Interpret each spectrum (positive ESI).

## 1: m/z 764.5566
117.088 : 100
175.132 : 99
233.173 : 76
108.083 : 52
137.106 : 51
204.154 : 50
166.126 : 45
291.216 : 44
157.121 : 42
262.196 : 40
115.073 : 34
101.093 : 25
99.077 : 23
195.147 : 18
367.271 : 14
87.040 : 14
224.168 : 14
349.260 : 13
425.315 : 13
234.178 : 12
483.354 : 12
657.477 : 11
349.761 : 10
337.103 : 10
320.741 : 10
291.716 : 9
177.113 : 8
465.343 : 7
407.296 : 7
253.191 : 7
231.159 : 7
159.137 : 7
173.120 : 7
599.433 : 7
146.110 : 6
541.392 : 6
Ion formula probably C42H79NNaO9+. This ion alone may not settle the call. Much of the strong signal is not assigned to this ion. Retention time: 371 s.

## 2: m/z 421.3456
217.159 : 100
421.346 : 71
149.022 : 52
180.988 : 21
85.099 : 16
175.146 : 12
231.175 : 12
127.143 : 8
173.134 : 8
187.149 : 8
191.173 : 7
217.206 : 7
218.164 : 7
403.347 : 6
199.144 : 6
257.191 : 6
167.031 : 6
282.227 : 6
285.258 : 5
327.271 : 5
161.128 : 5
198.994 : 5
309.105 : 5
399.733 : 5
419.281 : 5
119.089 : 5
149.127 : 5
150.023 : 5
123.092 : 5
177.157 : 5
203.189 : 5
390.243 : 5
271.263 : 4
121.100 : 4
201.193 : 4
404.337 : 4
Ion formula probably C30H45O+. A better scan would help confirm this. Retention time: 371 s.
Structure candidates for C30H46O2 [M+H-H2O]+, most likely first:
  CC(C)C1C(O)CC2(C)CCC3(C)C(=CCC4C5(C)C=CC(=O)C(C)(C)C5CCC43C)C12, p=0.10
  something else, p=0.90

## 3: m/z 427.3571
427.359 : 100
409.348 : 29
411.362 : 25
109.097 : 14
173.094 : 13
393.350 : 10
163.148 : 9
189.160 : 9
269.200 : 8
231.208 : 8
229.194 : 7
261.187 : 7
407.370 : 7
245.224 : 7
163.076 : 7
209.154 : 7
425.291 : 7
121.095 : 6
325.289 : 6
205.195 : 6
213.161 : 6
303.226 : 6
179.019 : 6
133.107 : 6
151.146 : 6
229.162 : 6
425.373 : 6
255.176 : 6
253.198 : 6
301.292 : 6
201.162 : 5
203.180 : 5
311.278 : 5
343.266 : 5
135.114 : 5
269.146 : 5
Neutral losses: H2O to 409.348. Assigned ions: 409.348 C29H45O+, 173.094 C12H13O+. Ion formula probably C29H47O2+. Retention time: 373 s.

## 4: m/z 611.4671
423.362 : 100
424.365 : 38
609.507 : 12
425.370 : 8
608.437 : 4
Likely formula C39H62O5 ([M+H]+, ion C39H63O5+). A better scan would help confirm this. Retention time: 374 s.

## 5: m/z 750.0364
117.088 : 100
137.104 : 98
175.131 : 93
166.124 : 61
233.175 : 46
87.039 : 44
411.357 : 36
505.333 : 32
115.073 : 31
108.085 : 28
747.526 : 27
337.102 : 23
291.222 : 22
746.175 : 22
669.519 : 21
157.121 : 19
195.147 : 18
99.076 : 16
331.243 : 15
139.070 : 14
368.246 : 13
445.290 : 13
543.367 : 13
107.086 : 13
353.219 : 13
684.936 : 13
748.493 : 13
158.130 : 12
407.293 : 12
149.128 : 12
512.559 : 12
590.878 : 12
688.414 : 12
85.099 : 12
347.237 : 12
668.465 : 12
Small ions: 107.086 C8H11+, 85.099 C6H13+. Formula: undetermined. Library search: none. Retention time: 375 s.

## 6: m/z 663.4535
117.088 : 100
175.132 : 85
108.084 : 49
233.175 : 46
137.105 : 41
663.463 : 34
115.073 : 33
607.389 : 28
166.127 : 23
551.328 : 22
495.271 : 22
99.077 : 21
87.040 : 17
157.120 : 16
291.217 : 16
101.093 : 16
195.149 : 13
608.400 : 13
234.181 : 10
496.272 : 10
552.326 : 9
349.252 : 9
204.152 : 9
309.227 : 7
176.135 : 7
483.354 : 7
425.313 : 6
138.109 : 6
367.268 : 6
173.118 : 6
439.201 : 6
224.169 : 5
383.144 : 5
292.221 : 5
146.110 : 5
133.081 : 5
Neutral losses: C4H8 to 607.389. Composition C42H64O4P+; not identified further. A better scan would help confirm this. Much of the strong signal is not assigned to this ion. Retention time: 379 s.

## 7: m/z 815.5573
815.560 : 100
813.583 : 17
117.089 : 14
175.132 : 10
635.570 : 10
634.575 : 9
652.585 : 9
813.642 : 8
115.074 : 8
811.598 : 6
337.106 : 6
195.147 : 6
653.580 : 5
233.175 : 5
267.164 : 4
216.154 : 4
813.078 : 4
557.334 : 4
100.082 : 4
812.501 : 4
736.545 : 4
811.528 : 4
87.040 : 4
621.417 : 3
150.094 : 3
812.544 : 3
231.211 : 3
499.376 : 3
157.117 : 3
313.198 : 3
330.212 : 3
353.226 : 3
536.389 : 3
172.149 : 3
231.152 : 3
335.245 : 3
Composition C46H81NaO8P+; not identified further. This ion alone may not settle the call. Retention time: 379 s.

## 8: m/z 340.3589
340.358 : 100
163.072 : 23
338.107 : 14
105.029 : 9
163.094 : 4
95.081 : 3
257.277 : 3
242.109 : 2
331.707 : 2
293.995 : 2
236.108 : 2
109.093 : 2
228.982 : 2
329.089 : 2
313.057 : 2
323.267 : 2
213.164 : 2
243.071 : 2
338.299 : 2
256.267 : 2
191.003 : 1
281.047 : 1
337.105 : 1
Ion formula probably C22H46NO+. A better scan would help confirm this. Retention time: 380 s.

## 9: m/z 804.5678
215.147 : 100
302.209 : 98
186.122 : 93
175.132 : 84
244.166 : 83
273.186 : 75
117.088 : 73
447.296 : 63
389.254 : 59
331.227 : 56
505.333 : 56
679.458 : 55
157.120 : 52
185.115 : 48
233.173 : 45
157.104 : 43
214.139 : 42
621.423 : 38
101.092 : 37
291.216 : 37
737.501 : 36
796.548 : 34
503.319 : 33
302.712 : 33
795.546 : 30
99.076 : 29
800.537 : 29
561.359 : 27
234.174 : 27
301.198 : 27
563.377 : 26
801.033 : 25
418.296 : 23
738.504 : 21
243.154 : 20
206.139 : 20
Ion formula probably C45H79N3O7P+. This ion alone may not settle the call. Retention time: 380 s.

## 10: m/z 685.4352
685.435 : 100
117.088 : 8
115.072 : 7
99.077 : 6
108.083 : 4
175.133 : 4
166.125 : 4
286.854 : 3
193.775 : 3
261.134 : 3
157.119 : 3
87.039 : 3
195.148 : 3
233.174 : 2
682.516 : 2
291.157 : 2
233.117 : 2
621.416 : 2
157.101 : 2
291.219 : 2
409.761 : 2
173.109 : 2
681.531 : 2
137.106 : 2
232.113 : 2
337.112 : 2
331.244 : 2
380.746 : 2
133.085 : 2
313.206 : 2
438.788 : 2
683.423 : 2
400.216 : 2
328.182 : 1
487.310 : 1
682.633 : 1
Neutral losses: CH2O2 + H2O to 621.416. Composition C42H63NaO4P+; not identified further. This ion alone may not settle the call. Retention time: 384 s.

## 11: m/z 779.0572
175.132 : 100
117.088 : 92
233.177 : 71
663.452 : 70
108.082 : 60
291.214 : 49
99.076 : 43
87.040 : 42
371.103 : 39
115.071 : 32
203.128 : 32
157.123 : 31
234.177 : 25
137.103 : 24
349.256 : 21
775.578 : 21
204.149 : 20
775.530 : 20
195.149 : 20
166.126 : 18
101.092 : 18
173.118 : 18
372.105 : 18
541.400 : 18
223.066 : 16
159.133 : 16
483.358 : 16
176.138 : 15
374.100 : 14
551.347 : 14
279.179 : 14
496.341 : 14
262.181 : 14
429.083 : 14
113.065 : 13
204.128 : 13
Small ions: 157.123 C9H17O2+, 108.082 C7H10N+. Formula: undetermined. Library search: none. Retention time: 385 s.

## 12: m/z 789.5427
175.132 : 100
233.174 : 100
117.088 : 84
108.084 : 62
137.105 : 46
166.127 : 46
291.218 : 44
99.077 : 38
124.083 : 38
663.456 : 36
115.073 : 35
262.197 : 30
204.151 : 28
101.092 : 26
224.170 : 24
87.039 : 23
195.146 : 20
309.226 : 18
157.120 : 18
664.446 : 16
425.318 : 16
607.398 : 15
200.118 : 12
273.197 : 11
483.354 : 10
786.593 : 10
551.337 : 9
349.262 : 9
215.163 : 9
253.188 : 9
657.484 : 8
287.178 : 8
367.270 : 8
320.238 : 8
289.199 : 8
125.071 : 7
Ion formula probably C46H78O8P+. This ion alone may not settle the call. Much of the strong signal is not assigned to this ion. Retention time: 385 s.

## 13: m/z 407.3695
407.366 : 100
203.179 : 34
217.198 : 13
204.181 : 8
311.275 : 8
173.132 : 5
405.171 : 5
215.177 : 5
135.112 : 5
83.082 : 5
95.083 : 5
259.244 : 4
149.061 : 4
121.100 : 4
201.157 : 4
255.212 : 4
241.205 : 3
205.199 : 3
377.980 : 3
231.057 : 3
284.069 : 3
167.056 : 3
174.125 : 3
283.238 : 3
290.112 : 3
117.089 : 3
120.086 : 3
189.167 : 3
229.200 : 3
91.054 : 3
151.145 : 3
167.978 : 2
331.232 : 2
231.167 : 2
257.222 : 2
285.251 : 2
Composition C30H47+; not identified further. A better scan would help confirm this. Retention time: 385 s.

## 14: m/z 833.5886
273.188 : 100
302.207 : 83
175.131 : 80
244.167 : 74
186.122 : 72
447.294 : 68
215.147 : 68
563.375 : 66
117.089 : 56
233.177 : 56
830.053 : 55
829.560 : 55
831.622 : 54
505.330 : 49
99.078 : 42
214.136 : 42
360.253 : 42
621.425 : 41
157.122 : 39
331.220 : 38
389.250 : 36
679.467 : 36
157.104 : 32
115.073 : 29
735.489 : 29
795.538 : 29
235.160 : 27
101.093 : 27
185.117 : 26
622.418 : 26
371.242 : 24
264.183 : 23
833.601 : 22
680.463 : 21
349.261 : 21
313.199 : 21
Ion formula probably C48H83NO8P+. The selected precursor is its M+1 isotope peak. Retention time: 390 s.

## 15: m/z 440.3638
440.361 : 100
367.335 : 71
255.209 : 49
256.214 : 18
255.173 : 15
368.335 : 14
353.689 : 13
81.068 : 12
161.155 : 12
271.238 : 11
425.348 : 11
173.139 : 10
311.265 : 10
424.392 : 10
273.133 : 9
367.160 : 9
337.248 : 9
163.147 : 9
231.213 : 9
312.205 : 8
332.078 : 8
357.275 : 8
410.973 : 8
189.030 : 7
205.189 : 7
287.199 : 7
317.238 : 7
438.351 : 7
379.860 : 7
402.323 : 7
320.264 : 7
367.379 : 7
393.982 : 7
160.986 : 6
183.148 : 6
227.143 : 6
Candidate ion formulas, none certain: C28H46N3O+ (score 0.10, explains 46%). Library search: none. Retention time: 390 s.

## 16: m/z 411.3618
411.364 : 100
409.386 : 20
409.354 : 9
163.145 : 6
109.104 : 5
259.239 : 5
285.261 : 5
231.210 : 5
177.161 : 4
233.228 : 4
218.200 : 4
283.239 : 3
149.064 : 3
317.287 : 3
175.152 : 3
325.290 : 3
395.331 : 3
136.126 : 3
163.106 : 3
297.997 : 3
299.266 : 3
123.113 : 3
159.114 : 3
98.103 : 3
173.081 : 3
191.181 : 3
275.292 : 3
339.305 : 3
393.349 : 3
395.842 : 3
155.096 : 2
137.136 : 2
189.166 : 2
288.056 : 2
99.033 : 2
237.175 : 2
Neutral losses: H2O to 393.349. Ion formula probably C29H47O+. A better scan would help confirm this. Retention time: 395 s.

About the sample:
Species: Homo sapiens
MS platform: maXis
Clinical group: healthy
Material: skin
Dataset: DrugMetabolism
Tags: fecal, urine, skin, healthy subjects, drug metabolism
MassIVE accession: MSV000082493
